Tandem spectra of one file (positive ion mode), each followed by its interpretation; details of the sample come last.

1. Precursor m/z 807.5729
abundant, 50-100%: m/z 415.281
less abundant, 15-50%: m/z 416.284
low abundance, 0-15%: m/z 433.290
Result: Ion formula probably C48H80NaO8+. (p = 0.81). CE 28.

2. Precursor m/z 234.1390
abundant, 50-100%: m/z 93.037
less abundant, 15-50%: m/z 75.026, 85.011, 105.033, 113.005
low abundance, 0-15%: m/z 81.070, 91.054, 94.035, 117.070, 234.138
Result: Unknown. CE 28.

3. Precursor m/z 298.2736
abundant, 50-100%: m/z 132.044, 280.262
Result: Mass differences fit H2O to 280.262. The ion is C18H36NO2+. This scan alone may not settle the call. CE 28.
